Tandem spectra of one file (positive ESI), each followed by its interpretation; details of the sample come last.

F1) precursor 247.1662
95.083  4%
119.087  6%
124.087  100% (C6H10N3+ (C6H9N3 lost))
133.100  3%
148.088  4%
165.112  5% (C8H13N4+ (C4H6N2 lost))
206.143  11%
228.232  4%
247.169  18%
Interpretation: Ion formula probably C12H19N6+. Confidence 0.74. Elutes at 14.6 min.

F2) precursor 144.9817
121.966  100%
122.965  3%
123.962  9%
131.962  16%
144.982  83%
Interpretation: Reads as inorganic or metal-containing ion. Confidence 0.80. Elutes at 14.5 min.

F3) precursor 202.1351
80.947  8%
113.957  5%
114.088  5%
120.057  100% (C5H11ClN+ (C6H10 lost))
122.053  7%
133.974  13%
133.999  8%
136.954  4%
137.962  5%
146.075  3%
149.983  3%
177.982  4%
202.135  74% (C11H21ClN+ (precursor))
Interpretation: Ion formula C11H21ClN+; adduct and structure open. A better scan would help confirm this. Confidence 0.95. Elutes at 14.6 min.

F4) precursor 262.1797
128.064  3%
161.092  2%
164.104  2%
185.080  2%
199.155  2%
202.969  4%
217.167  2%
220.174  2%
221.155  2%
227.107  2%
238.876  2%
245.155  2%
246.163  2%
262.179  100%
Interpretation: Ion formula probably C16H24NO2+. Elutes at 14.4 min.

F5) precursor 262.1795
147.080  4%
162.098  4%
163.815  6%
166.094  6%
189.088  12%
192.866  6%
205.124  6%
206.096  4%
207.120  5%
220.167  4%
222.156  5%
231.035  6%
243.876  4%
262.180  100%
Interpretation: Ion formula probably C16H24NO2+. Elutes at 14.4 min.

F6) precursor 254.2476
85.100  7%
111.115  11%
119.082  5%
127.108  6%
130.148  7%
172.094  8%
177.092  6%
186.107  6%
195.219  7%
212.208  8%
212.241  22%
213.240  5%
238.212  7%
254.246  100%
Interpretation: Ion formula C16H32NO+; adduct and structure open. A better scan would help confirm this. Elutes at 14.6 min.

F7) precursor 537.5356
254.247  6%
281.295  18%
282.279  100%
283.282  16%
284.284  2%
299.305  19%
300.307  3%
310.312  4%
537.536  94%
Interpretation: Ion formula C34H69N2O2+; adduct and structure open. Elutes at 14.4 min.

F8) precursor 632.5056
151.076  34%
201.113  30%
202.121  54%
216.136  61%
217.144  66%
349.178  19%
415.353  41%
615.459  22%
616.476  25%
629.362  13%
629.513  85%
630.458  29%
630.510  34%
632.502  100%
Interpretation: No confident formula. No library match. Elutes at 14.4 min.

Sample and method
Sample origin: Mus musculus
Mass spectrometer: maXis
Title: CalTech murine model autism study
Repository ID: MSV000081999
